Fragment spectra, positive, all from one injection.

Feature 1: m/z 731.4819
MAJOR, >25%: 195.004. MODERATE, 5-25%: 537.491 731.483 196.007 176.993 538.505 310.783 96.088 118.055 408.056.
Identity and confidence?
Likely formula C37H73O10P ([M+Na]+, ion C37H73NaO10P+). Confidence 0.75. RT = 738 s

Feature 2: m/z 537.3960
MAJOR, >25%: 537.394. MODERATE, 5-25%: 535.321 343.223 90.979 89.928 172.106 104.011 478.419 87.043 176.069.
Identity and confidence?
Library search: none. No confident formula. Small ions: 87.043 C4H7O2+. RT = 683 s

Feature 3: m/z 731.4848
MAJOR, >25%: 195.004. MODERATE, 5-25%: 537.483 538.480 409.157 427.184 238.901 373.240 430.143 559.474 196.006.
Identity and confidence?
Tentative composition C37H73NaO10P+. RT = 731 s.
Peaks:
373.240 C23H33O4+
409.157 C15H31NaO9P+

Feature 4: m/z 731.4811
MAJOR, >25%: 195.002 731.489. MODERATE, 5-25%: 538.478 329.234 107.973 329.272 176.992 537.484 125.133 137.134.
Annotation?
Tentative composition C37H73NaO10P+. Confidence 0.58. RT = 686 s.
Peaks:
125.133 C9H17+
137.134 C10H17+
176.992 C3H7NaO5P+
195.002 C3H9NaO6P+
329.272 C19H37O4+
731.489 C37H73NaO10P+ (precursor)

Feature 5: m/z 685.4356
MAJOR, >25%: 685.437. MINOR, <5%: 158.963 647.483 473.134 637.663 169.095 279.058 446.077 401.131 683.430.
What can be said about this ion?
Tentative composition C42H63NaO4P+. Another ion of the same compound would help confirm this. RT = 692 s

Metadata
Source given for the study: environmental samples
Acquired on: maXis
Study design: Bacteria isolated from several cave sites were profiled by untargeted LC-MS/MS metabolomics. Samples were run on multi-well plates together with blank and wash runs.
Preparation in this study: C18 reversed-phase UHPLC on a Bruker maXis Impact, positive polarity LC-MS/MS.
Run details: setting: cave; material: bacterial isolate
Title: Cave Bacteria Metabolic Profiling
Tags: Cave Bacteria
